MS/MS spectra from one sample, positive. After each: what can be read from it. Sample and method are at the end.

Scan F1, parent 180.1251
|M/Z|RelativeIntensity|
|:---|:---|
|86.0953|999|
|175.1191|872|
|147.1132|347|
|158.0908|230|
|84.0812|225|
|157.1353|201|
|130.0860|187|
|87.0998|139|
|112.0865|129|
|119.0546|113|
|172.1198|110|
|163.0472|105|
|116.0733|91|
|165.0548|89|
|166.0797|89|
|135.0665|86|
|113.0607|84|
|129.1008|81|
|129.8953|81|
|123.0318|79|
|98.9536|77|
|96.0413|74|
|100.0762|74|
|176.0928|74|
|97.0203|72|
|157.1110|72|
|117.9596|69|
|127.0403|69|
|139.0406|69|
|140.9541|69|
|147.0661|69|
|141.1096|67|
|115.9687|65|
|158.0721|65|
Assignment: Fragments with one fitting formula: 86.0953 C5H12N+. Eluted at 0.7 min.

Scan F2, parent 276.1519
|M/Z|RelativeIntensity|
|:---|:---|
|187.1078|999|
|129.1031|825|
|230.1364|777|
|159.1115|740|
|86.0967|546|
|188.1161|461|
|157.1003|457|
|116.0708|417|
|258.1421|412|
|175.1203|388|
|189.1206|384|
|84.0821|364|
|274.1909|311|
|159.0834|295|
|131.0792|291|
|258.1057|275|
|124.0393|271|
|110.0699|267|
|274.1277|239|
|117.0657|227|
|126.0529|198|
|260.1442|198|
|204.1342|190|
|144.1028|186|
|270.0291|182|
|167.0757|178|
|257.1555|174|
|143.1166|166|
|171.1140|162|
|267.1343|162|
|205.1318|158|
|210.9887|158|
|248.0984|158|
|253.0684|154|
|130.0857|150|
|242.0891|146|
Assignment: Mass differences fit H2O to 258.1421. Fragments with one fitting formula: 157.1003 C12H13+, 86.0967 C5H12N+. Eluted at 0.7 min.

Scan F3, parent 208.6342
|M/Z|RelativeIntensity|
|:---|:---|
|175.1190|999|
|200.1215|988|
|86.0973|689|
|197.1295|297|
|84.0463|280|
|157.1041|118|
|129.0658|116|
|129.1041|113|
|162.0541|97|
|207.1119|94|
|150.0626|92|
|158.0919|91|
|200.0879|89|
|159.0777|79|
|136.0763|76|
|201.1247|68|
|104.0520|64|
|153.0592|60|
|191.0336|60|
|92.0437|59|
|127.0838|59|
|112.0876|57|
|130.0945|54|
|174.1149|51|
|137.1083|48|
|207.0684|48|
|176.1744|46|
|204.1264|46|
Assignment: No annotation. Eluted at 0.7 min.

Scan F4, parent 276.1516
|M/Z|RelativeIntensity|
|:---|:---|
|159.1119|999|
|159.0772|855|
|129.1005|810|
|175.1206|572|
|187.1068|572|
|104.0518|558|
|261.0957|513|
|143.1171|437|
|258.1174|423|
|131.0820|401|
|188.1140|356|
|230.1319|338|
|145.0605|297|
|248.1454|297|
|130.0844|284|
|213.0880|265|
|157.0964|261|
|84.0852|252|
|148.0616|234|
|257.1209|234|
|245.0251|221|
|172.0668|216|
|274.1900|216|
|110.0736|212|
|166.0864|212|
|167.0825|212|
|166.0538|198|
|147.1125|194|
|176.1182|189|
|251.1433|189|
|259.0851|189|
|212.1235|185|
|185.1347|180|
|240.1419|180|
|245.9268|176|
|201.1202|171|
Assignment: Mass differences fit C2H5NO2 to 201.1202. Fragments with one fitting formula: 147.1125 C6H15N2O2+. Eluted at 0.7 min.

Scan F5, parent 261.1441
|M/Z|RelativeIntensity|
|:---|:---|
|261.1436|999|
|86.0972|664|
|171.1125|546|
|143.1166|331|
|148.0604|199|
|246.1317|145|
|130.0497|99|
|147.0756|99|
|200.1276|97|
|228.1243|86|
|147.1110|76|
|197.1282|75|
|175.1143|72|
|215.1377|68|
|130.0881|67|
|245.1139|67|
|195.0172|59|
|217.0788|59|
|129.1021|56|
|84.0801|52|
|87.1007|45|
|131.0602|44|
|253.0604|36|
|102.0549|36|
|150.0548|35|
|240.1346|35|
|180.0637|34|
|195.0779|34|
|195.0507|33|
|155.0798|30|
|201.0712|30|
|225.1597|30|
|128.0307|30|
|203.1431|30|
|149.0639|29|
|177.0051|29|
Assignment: [M+H]+ of C11H20N2O5; a weak lead is Isoleucylglutamate, CCC(C)C(N)C(=O)NC(CCC(=O)O)C(=O)O or something close to it. Class: Carboxylic acids and derivatives. Confidence 0.55. Eluted at 0.7 min.
Peak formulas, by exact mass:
261.1436 = precursor
245.1139 = C10H17N2O5+ (CH4 lost)
215.1377 = C10H19N2O3+ (CH2O2 lost)
200.1276 = C10H18NO3+ (CH3NO2 lost)
197.1282 = C10H17N2O2+ (CH2O2 + H2O lost)
171.1125 = C8H15N2O2+ (C3H6O3 lost)
150.0548 = C8H8NO2+ (C3H13NO3 lost)
148.0604 = C5H10NO4+ (C6H11NO lost)
147.0756 = C5H11N2O3+ (C6H10O2 lost)
131.0602 = C8H7N2+ (C3H14O5 lost)
130.0497 = C5H8NO3+ (C6H13NO2 lost)
129.1021 = C6H13N2O+ (C5H8O4 lost)
102.0549 = C4H8NO2+ (C7H13NO3 lost)
86.0972 = C5H12N+ (C6H9NO5 lost)
84.0801 = C5H10N+ (C6H11NO5 lost)

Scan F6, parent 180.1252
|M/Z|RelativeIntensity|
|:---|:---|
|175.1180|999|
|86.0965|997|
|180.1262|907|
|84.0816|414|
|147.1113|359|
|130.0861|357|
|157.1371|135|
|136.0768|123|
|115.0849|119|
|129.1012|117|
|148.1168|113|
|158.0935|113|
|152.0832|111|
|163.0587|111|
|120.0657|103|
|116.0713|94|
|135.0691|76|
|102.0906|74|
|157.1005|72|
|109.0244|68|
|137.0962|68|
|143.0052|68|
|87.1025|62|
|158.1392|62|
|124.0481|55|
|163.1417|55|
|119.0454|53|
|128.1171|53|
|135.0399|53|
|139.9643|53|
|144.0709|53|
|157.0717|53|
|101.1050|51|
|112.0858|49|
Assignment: Fragments with one fitting formula: 137.0962 C9H13O+, 86.0965 C5H12N+. Eluted at 0.7 min.

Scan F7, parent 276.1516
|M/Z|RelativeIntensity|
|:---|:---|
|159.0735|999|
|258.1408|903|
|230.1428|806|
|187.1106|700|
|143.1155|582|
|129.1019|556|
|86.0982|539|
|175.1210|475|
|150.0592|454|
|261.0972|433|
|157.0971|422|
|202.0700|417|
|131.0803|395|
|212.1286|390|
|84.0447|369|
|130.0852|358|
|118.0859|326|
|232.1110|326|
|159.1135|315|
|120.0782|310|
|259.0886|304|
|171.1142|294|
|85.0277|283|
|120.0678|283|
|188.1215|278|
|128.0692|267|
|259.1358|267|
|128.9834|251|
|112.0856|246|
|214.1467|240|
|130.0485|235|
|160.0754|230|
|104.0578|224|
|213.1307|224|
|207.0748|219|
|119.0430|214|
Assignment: Mass differences fit H2O to 258.1408. Fragments with one fitting formula: 118.0859 C5H12NO2+. Eluted at 0.7 min.

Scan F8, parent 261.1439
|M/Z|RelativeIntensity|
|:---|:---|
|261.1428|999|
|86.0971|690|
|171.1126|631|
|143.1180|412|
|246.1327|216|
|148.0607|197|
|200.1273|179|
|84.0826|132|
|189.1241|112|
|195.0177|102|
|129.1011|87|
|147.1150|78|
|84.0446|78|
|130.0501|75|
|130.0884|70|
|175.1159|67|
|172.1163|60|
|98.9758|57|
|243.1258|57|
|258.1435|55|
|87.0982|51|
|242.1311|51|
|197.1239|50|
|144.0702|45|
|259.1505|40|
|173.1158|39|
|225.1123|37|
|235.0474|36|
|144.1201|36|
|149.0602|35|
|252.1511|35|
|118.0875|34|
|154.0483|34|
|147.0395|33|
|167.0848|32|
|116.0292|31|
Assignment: [M+H]+ of C11H20N2O5; a weak lead is Isoleucylglutamate, CCC(C)C(N)C(=O)NC(CCC(=O)O)C(=O)O or something close to it. Class: Carboxylic acids and derivatives. Confidence 0.55. Eluted at 0.8 min.
Peak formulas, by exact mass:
261.1428 = precursor
200.1273 = C10H18NO3+ (CH3NO2 lost)
189.1241 = C8H17N2O3+ (C3H4O2 lost)
171.1126 = C8H15N2O2+ (C3H6O3 lost)
149.0602 = C9H9O2+ (C2H12N2O3 lost)
148.0607 = C5H10NO4+ (C6H11NO lost)
147.0395 = C4H7N2O4+ (C7H14O lost)
143.1180 = C7H15N2O+ (C4H6O4 lost)
130.0501 = C5H8NO3+ (C6H13NO2 lost)
129.1011 = C6H13N2O+ (C5H8O4 lost)
86.0971 = C5H12N+ (C6H9NO5 lost)
84.0446 = C4H6NO+ (C7H15NO4 lost)

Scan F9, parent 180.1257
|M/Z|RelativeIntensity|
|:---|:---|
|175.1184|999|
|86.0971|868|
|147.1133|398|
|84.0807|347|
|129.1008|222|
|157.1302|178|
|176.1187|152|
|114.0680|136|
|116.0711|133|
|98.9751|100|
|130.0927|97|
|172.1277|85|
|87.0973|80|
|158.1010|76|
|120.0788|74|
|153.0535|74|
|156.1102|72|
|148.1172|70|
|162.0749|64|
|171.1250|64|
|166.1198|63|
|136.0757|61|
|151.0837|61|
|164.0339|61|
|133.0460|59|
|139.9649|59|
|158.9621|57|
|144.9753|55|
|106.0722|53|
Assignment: Fragments with one fitting formula: 86.0971 C5H12N+. Eluted at 0.8 min.

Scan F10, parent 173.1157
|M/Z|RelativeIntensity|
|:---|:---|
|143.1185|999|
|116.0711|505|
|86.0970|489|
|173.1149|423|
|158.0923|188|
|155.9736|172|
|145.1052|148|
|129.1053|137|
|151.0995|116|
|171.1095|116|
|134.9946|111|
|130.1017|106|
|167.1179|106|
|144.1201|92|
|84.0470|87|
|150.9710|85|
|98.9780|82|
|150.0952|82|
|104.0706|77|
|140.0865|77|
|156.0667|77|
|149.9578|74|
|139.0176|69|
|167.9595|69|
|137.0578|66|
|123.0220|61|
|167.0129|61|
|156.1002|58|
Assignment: Fragments with one fitting formula: 143.1185 C7H15N2O+, 116.0711 C5H10NO2+, 104.0706 C4H10NO2+. Eluted at 0.8 min.

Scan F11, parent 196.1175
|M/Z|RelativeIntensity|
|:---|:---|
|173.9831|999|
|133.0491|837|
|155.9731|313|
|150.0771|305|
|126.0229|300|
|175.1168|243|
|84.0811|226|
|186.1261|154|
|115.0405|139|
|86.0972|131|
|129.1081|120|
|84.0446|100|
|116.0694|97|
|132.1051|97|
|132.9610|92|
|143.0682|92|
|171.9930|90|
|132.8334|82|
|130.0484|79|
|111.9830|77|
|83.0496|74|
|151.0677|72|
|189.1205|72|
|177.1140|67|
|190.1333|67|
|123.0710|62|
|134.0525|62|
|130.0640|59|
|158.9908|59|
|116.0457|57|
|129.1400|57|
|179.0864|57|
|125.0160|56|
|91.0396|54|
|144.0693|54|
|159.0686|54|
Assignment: Best ion formula, uncertain: C7H18NO5+. Some main peaks are unassigned, so the spectrum may be mixed. Eluted at 0.8 min.

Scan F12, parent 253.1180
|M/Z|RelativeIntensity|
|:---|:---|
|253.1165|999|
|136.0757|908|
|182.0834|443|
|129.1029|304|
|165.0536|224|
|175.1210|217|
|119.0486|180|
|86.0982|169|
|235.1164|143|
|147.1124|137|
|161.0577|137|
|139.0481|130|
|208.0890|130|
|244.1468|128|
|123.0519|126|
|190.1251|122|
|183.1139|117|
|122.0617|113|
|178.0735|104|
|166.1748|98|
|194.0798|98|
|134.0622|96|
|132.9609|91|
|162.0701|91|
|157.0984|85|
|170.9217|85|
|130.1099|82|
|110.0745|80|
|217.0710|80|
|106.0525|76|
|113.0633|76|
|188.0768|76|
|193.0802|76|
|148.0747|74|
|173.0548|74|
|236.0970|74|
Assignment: C12H17N2O4+; most likely C12H16N2O4 as [M+H]+. No structure assigned. Confidence 0.81. Eluted at 0.8 min.
Candidates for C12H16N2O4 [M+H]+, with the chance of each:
H-Beta-Ala-Tyr-OH, NCCC(=O)NC(Cc1ccc(O)cc1)C(=O)O 20%
CC(N)C(=O)NC(Cc1ccc(O)cc1)C(=O)O 17%
3-(4-hydroxyphenyl)-2-(3-hydroxypropanoylamino)propanamide, NC(=O)C(Cc1ccc(O)cc1)NC(=O)CCO 6%
none of these 57%
Peak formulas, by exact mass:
253.1165 = precursor
194.0798 = C10H12NO3+ (C2H5NO lost)
182.0834 = C12H10N2+•
178.0735 = C9H10N2O2+•
173.0548 = C6H9N2O4+ (C6H8 lost)
165.0536 = C9H9O3+ (C3H8N2O lost)
148.0747 = C9H10NO+ (C3H7NO3 lost)
136.0757 = C8H10NO+ (C4H7NO3 lost)
129.1029 = C6H13N2O+ (C6H4O3 lost)
119.0486 = C8H7O+ (C4H10N2O3 lost)

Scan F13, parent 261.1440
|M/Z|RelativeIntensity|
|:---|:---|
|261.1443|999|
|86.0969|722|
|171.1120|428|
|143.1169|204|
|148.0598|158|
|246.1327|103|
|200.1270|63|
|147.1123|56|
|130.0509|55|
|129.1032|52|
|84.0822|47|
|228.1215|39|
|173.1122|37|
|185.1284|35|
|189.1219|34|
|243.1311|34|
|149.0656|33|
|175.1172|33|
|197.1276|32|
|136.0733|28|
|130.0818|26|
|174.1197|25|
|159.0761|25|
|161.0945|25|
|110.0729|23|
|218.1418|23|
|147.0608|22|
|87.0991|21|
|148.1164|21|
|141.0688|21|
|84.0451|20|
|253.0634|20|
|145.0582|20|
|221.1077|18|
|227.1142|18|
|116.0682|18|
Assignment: [M+H]+ of C11H20N2O5; a weak lead is Isoleucylglutamate, CCC(C)C(N)C(=O)NC(CCC(=O)O)C(=O)O or something close to it. Class: Carboxylic acids and derivatives. Confidence 0.55. Eluted at 0.8 min.
Peak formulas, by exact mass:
261.1443 = precursor
200.1270 = C10H18NO3+ (CH3NO2 lost)
197.1276 = C10H17N2O2+ (CH2O2 + H2O lost)
189.1219 = C8H17N2O3+ (C3H4O2 lost)
185.1284 = C9H17N2O2+ (C2H4O3 lost)
171.1120 = C8H15N2O2+ (C3H6O3 lost)
148.0598 = C5H10NO4+ (C6H11NO lost)
147.1123 = C6H15N2O2+ (C5H6O3 lost)
143.1169 = C7H15N2O+ (C4H6O4 lost)
86.0969 = C5H12N+ (C6H9NO5 lost)

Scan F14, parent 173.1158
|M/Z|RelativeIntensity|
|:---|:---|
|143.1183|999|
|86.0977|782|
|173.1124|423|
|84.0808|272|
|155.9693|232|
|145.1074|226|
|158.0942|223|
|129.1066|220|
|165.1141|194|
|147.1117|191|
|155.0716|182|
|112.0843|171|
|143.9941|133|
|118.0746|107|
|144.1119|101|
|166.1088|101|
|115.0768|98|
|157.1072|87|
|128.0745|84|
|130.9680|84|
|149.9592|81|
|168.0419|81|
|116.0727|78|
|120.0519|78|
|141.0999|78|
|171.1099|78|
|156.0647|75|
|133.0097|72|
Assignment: Fragments with one fitting formula: 144.1119 C6H14N3O+, 143.1183 C7H15N2O+. Eluted at 0.8 min.

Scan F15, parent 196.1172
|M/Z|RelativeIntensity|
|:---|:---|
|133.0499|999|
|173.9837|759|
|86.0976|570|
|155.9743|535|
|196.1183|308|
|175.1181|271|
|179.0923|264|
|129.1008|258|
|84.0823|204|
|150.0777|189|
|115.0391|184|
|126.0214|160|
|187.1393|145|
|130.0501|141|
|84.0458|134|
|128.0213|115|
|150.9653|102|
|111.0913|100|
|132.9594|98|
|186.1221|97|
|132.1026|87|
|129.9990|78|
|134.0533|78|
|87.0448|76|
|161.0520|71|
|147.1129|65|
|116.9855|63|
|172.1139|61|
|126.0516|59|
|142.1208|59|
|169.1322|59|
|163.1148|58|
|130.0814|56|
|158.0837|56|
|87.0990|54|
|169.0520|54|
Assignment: Best ion formula, uncertain: C7H18NO5+. Eluted at 0.8 min.

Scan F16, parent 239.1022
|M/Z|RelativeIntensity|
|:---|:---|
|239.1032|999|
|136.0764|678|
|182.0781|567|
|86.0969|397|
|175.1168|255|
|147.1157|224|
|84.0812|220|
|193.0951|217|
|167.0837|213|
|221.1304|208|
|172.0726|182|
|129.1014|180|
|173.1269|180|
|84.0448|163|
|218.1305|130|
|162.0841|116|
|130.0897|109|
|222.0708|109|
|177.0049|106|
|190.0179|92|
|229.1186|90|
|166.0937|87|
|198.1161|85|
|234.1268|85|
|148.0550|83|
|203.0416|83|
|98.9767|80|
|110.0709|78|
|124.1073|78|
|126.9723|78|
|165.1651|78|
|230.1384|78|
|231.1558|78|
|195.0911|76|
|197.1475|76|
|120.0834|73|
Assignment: [M+H]+ of C11H14N2O4; a weak lead is Gly-Tyr, NCC(=O)NC(Cc1ccc(O)cc1)C(=O)O or something close to it. Eluted at 0.8 min.

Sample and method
Organism or sample type: Mus musculus
Instrument: maXis
Study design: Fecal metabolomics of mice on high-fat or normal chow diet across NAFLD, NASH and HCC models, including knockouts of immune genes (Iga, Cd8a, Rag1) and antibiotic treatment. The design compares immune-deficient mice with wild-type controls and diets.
Strain: C57Bl/6
Extract: ethanol-water (9:1)
Antibiotics: none
Method: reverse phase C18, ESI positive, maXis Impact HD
Genotype: wild type
Treatment: normal chow diet
Time: 6 months
Material: feces
Project: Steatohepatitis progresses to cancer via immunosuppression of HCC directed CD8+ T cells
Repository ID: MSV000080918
